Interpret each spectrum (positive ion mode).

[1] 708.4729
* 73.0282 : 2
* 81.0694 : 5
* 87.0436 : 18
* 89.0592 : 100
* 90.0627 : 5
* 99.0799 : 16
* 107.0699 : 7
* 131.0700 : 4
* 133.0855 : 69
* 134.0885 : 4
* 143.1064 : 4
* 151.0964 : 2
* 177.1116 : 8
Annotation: C32H70NO15+; most likely C32H66O15 as [M+NH4]+. No structure assigned. Class: Organooxygen compounds. (p = 0.87). RT = 9.3 min.
Possible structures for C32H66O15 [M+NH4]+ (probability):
  33% CCCCOCCOCCOCCOCCOCCOCCOCCOCCOCCOCCOCCOCCOCCOCCO
  67% something else

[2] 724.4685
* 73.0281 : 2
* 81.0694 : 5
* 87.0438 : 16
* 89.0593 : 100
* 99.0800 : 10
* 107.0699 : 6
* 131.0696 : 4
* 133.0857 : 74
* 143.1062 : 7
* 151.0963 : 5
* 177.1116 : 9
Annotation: Ion formula probably C32H70NO16+. (p = 0.59). RT = 9.5 min.
Possible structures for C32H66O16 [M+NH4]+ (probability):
  11% OCCOCCOCCOCCOCCOCCOCCOCCCCOCCOCCOCCOCCOCCOCCOCCO (in silico)
  4% CCOCCOCCOCCOCCOCCOCCOCCOCCOCCOCCOCCOCCOCCOCCOCCO
  85% something else

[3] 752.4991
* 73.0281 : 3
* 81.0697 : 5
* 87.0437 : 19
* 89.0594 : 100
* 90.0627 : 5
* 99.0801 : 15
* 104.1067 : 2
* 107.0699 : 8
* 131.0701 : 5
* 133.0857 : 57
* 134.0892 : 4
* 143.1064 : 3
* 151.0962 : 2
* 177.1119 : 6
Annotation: Ion formula probably C34H74NO16+. (p = 0.61). RT = 9.5 min.
Possible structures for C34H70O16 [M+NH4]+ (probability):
  5% CCCCOCCOCCOCCOCCOCCOCCOCCOCCOCCOCCOCCOCCOCCOCCOCCO
  5% OCCOCCOCCOCCOCCOCCOCCOCCCCCCOCCOCCOCCOCCOCCOCCOCCO (in silico)
  90% something else

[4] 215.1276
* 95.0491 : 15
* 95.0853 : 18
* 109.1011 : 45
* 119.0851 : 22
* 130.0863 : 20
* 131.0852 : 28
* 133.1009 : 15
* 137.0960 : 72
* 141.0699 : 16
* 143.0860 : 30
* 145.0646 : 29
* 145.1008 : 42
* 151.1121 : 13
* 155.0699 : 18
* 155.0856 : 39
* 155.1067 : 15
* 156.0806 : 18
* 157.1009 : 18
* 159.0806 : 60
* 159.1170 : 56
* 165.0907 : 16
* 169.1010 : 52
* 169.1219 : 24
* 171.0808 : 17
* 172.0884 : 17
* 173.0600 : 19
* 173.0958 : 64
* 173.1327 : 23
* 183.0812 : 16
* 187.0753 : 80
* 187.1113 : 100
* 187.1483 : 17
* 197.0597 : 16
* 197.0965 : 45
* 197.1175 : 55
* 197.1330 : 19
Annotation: Neutral losses: H2O to 197.1175, CH2O2 to 169.1219, C2H4O2 to 155.1067, CH2O2 + H2O to 151.1121. The ion is C11H19O4+. This ion alone may not settle the call. RT = 9.6 min

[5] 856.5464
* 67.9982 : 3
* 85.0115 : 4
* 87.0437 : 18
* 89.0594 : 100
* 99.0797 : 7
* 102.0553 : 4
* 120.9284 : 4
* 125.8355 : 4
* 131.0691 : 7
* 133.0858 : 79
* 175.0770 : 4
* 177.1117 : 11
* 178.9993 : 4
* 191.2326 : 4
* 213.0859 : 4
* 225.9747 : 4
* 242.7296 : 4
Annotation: Peaks explained: 177.1117 C8H17O4+, 133.0858 C6H13O3+, 89.0594 C4H9O2+, 87.0437 C4H7O2+. Ion formula probably C38H82NO19+. Class: Organooxygen compounds. (p = 0.66). RT = 10.1 min.
Possible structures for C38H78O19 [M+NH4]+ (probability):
  8% CCC(CO)(COCCOCCOCCOCCOCCOCCOCCOCCO)COCCOCCOCCOCCOCCOCCOCCOCCO (in silico)
  4% OCCOCCOCCOCCOCCOCCOCCOCCOCCCCOCCOCCOCCOCCOCCOCCOCCOCCOCCO
  88% something else

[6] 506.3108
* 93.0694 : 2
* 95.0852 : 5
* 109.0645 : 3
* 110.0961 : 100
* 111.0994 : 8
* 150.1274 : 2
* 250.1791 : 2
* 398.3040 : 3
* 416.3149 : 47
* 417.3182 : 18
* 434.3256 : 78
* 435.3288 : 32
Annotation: Ion formula probably C28H44NO7+. (p = 0.68). RT = 10.2 min

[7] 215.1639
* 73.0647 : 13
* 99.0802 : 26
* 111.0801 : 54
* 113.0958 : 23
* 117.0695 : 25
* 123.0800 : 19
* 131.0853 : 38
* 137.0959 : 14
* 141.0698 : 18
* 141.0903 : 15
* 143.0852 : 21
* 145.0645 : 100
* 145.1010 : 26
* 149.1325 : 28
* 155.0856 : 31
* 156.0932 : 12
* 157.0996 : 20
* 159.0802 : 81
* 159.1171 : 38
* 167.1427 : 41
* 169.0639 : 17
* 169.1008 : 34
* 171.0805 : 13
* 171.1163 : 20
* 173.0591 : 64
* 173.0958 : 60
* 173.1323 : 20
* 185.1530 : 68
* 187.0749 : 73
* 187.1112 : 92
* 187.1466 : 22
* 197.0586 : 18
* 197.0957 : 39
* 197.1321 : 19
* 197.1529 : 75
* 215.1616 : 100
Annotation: Neutral losses: H2O to 197.1529, CH2O to 185.1530. The ion is C12H23O3+. This scan alone may not settle the call. RT = 10.2 min

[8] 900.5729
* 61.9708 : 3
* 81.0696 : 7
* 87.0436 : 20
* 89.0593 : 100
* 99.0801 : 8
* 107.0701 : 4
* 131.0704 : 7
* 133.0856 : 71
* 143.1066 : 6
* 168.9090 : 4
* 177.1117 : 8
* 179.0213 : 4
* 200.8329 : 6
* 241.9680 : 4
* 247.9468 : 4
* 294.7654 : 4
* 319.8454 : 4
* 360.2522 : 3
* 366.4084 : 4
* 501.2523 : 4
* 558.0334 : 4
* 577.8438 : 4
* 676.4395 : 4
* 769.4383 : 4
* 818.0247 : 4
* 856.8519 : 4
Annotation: Fragments: 133.0856 C6H13O3+, 89.0593 C4H9O2+. Ion formula probably C40H86NO20+. (p = 0.51). RT = 10.3 min

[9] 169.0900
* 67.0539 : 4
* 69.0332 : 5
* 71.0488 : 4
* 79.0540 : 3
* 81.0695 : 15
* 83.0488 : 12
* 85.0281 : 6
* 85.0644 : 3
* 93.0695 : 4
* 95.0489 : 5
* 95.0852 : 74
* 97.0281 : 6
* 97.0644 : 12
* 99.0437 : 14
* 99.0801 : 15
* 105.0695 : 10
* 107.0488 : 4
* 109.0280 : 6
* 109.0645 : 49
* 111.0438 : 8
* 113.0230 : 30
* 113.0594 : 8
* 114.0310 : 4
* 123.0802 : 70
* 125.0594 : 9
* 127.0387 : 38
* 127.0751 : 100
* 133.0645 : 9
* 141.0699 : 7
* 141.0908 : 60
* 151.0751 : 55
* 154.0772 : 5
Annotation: Low-mass fragments fit 141.0699 C11H9+, 95.0852 C7H11+. No confident formula. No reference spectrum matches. RT = 10.4 min

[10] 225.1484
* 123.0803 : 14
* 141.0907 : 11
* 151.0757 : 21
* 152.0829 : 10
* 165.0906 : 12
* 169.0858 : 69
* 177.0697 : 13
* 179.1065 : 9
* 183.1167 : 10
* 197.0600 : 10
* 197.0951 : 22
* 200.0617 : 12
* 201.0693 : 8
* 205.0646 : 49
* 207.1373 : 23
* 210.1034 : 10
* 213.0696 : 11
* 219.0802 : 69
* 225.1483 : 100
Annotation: Neutral losses: H2O to 207.1373, C2H6O to 179.1065, C4H8 to 169.0858. C13H21O3+; most likely C13H20O3 as [M+H]+. No structure assigned. RT = 10.5 min

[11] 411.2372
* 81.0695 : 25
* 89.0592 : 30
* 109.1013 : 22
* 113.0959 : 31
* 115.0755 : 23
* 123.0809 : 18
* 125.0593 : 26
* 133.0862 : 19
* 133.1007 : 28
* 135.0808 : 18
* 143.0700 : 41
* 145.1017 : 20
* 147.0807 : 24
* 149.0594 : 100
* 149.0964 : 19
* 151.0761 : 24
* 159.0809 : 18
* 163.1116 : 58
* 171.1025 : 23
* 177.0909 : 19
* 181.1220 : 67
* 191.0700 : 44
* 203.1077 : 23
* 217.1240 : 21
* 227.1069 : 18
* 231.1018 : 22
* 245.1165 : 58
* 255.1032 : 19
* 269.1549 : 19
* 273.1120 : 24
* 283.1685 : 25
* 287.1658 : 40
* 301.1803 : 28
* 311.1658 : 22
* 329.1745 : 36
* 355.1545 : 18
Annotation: Main product ions: 181.1220 C11H17O2+, 149.0594 C9H9O2+. Ion formula probably C22H35O7+. (p = 0.76). RT = 10.7 min.
Possible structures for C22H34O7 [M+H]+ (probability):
  14% Javanicin C, COC1=CCC2CC3OC(OC)CC4C(C)(O)C(OC)C(O)C(C2(C)C1=O)C34C
  86% something else

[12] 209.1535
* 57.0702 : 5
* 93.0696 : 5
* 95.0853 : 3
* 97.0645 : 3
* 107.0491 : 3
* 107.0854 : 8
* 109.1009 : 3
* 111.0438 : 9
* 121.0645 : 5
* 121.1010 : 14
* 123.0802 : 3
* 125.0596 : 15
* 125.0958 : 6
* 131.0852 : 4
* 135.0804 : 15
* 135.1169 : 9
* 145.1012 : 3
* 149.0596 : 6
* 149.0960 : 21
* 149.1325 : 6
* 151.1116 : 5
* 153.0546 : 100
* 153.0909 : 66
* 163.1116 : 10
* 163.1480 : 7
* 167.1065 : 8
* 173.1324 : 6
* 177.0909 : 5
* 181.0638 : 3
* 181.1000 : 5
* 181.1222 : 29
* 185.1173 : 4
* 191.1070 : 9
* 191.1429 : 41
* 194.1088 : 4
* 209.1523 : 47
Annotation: Neutral losses: H2O to 191.1429, C2H4 to 181.1222, C4H8 to 153.0909. The ion is C13H21O2+. (p = 0.99). RT = 10.7 min

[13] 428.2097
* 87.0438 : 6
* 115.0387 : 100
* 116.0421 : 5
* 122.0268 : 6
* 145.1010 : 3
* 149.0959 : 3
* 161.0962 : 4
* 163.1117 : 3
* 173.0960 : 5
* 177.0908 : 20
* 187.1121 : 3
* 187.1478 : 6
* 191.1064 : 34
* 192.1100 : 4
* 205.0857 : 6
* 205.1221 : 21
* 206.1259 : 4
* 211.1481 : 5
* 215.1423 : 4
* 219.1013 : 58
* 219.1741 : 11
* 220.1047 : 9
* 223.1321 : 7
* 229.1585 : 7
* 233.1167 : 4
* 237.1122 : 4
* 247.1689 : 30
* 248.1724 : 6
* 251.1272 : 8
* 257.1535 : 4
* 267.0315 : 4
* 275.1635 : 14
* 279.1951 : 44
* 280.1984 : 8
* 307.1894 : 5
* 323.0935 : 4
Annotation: Ion formula probably C21H34NO6S+. (p = 0.77). RT = 10.9 min

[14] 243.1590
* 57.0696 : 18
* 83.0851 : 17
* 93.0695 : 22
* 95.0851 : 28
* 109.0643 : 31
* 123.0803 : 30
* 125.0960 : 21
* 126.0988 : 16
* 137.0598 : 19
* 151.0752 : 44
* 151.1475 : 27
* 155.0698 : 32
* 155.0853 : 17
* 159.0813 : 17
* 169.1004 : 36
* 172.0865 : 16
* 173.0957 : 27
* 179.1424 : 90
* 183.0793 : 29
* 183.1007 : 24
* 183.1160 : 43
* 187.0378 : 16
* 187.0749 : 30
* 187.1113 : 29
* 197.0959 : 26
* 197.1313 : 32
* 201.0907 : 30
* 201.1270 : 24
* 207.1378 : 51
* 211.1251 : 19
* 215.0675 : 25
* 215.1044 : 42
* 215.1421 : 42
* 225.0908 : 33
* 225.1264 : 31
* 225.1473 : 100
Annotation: Neutral losses: H2O to 225.1473, 2 H2O to 207.1378, CH2O2 + H2O to 179.1424. Assigned ions: 225.1473 C13H21O3+, 207.1378 C13H19O2+, 179.1424 C12H19O+, 155.0698 C8H11O3+. C13H23O4+; most likely C13H22O4 as [M+H]+. No structure assigned. RT = 10.9 min

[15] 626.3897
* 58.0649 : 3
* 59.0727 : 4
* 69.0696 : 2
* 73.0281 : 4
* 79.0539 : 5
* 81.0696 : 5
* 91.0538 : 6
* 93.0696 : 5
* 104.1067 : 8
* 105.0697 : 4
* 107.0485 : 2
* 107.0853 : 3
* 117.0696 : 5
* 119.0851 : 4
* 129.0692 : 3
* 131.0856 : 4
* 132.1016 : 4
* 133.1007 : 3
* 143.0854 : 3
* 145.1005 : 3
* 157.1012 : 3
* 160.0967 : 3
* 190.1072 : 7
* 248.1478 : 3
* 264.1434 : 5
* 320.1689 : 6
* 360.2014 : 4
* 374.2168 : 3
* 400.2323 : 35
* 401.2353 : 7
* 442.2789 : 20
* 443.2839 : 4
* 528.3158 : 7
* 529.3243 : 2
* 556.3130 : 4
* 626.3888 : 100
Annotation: Tentative formulas, best first: C33H56NO10+ 0.82. If C33H56NO10+: fragment formulas: 442.2789 C23H40NO7+, 400.2323 C20H34NO7+, 190.1072 C8H16NO4+. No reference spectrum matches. RT = 11.0 min

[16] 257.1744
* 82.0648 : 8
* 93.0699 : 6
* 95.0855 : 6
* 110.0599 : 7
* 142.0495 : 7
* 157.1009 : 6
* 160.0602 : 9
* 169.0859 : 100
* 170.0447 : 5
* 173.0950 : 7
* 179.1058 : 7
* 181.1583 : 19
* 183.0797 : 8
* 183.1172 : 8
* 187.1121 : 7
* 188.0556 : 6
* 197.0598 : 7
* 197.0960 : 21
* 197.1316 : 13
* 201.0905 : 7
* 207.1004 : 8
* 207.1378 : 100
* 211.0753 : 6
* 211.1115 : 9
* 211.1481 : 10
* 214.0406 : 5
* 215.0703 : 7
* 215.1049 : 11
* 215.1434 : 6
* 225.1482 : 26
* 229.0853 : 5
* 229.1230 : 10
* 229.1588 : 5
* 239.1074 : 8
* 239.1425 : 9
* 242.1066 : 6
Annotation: Neutral losses: CH4O to 225.1482. Main product ions: 225.1482 C13H21O3+, 207.1378 C13H19O2+, 181.1583 C12H21O+, 169.0859 C9H13O3+. C14H25O4+; most likely C14H24O4 as [M+H]+. No structure assigned. (p = 0.83). RT = 11.3 min

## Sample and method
Source: Ostreopsis
Acquired on: LTQ Orbitrap Elite
Material: culture supernatant
Extract: PPL solid phase extraction at pH 2
Dataset: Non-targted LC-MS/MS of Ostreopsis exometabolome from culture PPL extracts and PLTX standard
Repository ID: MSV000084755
